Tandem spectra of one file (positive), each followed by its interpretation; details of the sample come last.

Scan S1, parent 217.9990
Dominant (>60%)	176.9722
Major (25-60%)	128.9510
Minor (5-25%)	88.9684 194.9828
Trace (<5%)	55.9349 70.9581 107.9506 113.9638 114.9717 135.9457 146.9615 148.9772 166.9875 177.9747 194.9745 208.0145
Likely inorganic or metal-containing ion. Estimated probability 0.80. Eluted at 8.6 min.

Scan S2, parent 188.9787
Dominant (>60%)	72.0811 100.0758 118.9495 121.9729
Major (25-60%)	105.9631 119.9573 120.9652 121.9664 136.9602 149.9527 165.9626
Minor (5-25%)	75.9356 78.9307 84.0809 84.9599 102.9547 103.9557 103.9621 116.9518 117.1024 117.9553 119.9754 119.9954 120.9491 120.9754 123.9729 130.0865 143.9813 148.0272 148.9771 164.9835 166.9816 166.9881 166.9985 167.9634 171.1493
Likely inorganic or metal-containing ion. Estimated probability 0.80. Eluted at 0.2 min.

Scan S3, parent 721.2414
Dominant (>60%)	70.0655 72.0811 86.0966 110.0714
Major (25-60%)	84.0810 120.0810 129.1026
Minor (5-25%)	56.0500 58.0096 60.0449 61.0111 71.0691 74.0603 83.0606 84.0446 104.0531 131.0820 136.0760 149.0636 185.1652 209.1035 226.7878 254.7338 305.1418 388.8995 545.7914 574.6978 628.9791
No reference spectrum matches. Formula: undetermined. Eluted at 4.1 min.

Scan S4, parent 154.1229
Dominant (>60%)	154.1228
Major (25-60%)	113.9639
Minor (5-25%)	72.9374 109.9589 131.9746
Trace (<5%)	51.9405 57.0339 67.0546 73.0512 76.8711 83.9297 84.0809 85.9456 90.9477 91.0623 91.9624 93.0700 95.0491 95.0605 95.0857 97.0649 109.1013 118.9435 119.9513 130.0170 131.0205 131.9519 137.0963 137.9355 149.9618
Likely inorganic or metal-containing ion. Estimated probability 0.80. Eluted at 3.8 min.

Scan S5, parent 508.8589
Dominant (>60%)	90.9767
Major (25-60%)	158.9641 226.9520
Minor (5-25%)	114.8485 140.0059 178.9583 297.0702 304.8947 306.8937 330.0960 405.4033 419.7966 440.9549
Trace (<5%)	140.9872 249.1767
Likely inorganic or metal-containing ion. Estimated probability 0.80. Eluted at 5.7 min.

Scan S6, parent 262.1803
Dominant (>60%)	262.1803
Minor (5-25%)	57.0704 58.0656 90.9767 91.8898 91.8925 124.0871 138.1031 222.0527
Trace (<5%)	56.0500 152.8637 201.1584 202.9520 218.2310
The ion is C16H24NO2+. This scan alone may not settle the call. Eluted at 8.3 min.

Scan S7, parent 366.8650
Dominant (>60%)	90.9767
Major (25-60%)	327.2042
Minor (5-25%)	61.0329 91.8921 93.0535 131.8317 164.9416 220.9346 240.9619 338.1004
Likely inorganic or metal-containing ion. Estimated probability 0.80. Eluted at 4.4 min.

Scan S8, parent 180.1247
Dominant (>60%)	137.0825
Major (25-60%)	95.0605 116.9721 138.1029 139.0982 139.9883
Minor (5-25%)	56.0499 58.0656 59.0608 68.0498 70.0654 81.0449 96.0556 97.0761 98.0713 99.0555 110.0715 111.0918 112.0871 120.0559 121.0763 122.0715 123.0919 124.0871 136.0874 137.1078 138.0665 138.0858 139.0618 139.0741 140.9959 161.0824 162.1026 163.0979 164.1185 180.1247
Tentative composition C8H14N5+. Estimated probability 0.58. Eluted at 8.1 min.
Peak formulas, by exact mass: 56.0499 C3H6N+; 58.0656 C3H8N+; 59.0608 C2H7N2+; 68.0498 C4H6N+; 70.0654 C4H8N+; 81.0449 C4H5N2+; 95.0605 C5H7N2+; 96.0556 C4H6N3+; 97.0761 C5H9N2+; 98.0713 C4H8N3+; 110.0715 C5H8N3+; 111.0918 C6H11N2+; 112.0871 C5H10N3+; 120.0559 C6H6N3+; 121.0763 C7H9N2+; 122.0715 C6H8N3+; 123.0919 C7H11N2+; 124.0871 C6H10N3+; 136.0874 C7H10N3+; 137.0825 C6H9N4+; 138.1029 C7H12N3+; 139.0982 C6H11N4+; 163.0979 C8H11N4+; 180.1247 precursor

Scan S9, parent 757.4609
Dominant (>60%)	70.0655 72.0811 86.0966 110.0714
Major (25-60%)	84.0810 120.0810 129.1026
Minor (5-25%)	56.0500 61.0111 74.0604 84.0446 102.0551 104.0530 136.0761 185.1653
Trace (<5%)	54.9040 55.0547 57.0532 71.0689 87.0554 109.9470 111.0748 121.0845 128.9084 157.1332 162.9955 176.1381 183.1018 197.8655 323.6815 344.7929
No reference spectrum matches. Formula: undetermined. Eluted at 4.2 min.

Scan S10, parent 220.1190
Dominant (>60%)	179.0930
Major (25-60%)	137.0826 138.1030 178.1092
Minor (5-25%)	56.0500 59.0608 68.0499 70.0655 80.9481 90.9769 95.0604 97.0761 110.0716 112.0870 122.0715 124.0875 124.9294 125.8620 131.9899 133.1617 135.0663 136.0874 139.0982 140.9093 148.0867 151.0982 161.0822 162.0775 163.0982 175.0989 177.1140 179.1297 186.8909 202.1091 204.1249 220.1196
Tentative composition C10H14N5O+. Estimated probability 0.88. Eluted at 7.3 min.
Peak formulas, by exact mass: 56.0500 C3H6N+; 59.0608 C2H7N2+; 68.0499 C4H6N+; 70.0655 C4H8N+; 95.0604 C5H7N2+; 97.0761 C5H9N2+; 110.0716 C5H8N3+; 112.0870 C5H10N3+; 122.0715 C6H8N3+; 124.0875 C6H10N3+; 135.0663 C6H7N4+; 136.0874 C7H10N3+; 137.0826 C6H9N4+; 138.1030 C7H12N3+; 139.0982 C6H11N4+; 148.0867 C8H10N3+; 151.0982 C7H11N4+; 161.0822 C8H9N4+; 162.0775 C7H8N5+; 163.0982 C8H11N4+; 175.0989 C9H11N4+; 178.1092 C8H12N5+; 179.0930 C8H11N4O+; 202.1091 C10H12N5+; 220.1196 precursor

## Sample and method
Acquired on: Q Exactive
Run details: blank or medium control
Study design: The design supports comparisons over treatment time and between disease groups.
Data set: Untargeted Metabolomics Samples UCSD
Tags: untargeted metabolomics, LCMS
